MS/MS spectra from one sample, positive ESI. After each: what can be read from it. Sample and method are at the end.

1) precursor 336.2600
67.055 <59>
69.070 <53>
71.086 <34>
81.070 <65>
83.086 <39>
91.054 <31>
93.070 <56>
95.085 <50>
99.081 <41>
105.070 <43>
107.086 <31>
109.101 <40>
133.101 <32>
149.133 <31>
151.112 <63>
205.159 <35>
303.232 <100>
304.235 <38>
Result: Best ion formula, uncertain: C21H35O3+. The selected precursor is its M+1 isotope peak. Observed at 6.9 min.

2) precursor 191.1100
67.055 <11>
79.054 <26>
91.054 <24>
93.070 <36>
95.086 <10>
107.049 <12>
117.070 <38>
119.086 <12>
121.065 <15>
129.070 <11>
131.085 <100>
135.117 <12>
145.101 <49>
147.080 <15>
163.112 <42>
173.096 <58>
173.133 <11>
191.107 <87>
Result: No confident formula. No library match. Observed at 5.1 min.

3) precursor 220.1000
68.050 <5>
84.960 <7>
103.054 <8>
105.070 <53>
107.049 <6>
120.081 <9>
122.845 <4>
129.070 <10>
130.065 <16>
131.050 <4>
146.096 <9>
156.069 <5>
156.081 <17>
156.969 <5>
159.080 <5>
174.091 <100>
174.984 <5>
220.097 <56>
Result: No confident formula. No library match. Observed at 2.9 min.

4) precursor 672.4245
70.960 <3>
71.087 <4>
86.096 <29> (C5H12N+)
96.944 <3>
109.101 <5> (C8H13+)
146.981 <21> (C2H5NaO4P+)
184.073 <100>
222.169 <4>
367.917 <4>
421.715 <5>
489.353 <14>
Result: Best ion formula, uncertain: C33H64NNaO9P+. Observed at 7.2 min.

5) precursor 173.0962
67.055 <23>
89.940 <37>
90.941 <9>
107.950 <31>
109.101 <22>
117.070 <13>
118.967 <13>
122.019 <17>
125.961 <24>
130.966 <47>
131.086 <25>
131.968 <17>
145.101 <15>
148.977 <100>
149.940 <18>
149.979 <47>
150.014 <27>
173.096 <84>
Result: Best ion formula, uncertain: C12H13O+. Much of the strong signal is not assigned to this ion. Observed at 5.1 min.

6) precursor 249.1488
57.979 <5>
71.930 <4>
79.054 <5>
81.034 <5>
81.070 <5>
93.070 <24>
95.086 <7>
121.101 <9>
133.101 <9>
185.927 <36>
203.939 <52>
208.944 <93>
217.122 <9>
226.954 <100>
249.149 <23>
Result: Best ion formula, uncertain: C15H21O3+. This scan alone may not settle the call. Much of the strong signal is not assigned to this ion. Observed at 5.4 min.

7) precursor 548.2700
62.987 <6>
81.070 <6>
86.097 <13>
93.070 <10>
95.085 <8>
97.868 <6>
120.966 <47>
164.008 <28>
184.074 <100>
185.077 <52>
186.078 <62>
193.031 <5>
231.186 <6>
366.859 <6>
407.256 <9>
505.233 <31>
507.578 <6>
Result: By mass alone: 95.085 C7H11+, 93.070 C7H9+, 86.097 C5H12N+, 81.070 C6H9+. No confident formula. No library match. Observed at 5.9 min.

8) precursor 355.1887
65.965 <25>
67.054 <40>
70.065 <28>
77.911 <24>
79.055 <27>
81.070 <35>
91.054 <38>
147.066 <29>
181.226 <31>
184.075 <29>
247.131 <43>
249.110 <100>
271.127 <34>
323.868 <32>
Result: By mass alone: 91.054 C7H7+, 81.070 C6H9+, 79.055 C6H7+, 70.065 C4H8N+, 67.054 C5H7+. Commonly read as 91.054 (benzyl or tropylium), 70.065 (proline immonium), though other structures fit. No confident formula. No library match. Observed at 6.0 min.

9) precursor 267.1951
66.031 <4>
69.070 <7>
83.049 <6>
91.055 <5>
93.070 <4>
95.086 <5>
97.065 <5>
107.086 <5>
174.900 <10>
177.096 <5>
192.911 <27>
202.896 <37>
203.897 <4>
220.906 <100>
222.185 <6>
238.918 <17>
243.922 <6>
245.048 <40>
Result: Best ion formula, uncertain: C16H27O3+. This ion alone may not settle the call. Much of the strong signal is not assigned to this ion. Observed at 5.5 min.

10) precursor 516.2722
62.061 <13> (C2H8NO+)
71.086 <100> (C5H11+)
79.054 <13> (C6H7+)
81.070 <16> (C6H9+)
93.070 <14> (C7H9+)
99.081 <58> (C6H11O+)
117.070 <44> (C9H9+)
119.086 <44> (C9H11+)
129.070 <16> (C10H9+)
131.086 <13> (C10H11+)
151.111 <36> (C10H15O+)
169.101 <15> (C13H13+)
185.133 <32> (C14H17+)
187.112 <47> (C13H15O+)
203.143 <15> (C14H19O+)
217.159 <16> (C15H21O+)
301.216 <14> (C20H29O2+)
375.253 <92> (C23H35O4+)
Result: Tentatively the lipid LPE 20:5;O (C25H42NO8P, [M+H]+). Observed at 5.1 min.

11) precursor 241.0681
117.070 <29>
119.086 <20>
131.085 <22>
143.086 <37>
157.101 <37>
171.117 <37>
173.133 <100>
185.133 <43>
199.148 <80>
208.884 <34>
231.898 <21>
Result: Best ion formula, uncertain: C9H14NaO6+. This spectrum alone may not be enough to confirm it. Much of the strong signal is not assigned to this ion. Observed at 5.4 min.

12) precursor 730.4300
86.096 <53> (C5H12N+)
96.893 <4>
184.073 <100>
547.358 <26>
548.357 <7>
Result: Best ion formula, uncertain: C35H66NNaO11P+. Observed at 6.7 min.

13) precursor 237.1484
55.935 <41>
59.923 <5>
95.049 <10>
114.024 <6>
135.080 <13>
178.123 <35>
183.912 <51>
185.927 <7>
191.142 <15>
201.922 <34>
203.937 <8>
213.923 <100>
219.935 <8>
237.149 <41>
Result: Likely inorganic or metal-containing ion. Observed at 4.8 min.

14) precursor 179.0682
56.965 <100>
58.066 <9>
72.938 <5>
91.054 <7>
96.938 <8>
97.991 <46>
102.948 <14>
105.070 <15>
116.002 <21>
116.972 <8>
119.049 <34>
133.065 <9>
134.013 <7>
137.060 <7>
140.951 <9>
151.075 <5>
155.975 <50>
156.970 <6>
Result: By mass alone: 58.066 C3H8N+. No confident formula. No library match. Observed at 2.8 min.

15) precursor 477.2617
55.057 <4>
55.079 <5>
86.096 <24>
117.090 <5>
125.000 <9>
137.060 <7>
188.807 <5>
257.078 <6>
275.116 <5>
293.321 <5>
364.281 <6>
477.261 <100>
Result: By mass alone: 137.060 C8H9O2+, 86.096 C5H12N+. Commonly read as 86.096 (leucine or isoleucine immonium), though other structures fit. No confident formula. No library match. Observed at 7.7 min.

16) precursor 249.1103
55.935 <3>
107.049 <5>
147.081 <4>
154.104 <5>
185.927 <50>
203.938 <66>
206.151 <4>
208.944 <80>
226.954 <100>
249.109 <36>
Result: Likely inorganic or metal-containing ion. Observed at 3.8 min.

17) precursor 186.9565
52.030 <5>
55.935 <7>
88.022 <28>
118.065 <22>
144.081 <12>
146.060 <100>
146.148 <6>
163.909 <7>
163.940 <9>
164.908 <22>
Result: No confident formula. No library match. Observed at 1.3 min.

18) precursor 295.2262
55.055 <29> (C4H7+)
67.055 <62> (C5H7+)
69.070 <38> (C5H9+)
79.054 <41> (C6H7+)
81.070 <56> (C6H9+)
93.070 <57> (C7H9+)
95.086 <70> (C7H11+)
97.065 <30> (C6H9O+)
109.101 <41> (C8H13+)
111.080 <32> (C7H11O+)
119.085 <34> (C9H11+)
121.101 <48> (C9H13+)
135.117 <27> (C10H15+)
137.096 <75> (C9H13O+)
139.112 <41> (C9H15O+)
249.221 <34> (C17H29O+)
277.215 <93>
295.226 <100> (precursor)
Result: The ion is C18H31O3+. Observed at 5.1 min.

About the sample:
Sample origin: Mus musculus
Acquired on: Q Exactive
Extract: methanol-water (1:1)
Sex: female
Method: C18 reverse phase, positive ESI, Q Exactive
Dataset: ABX 3D Mouse Plates 17-21
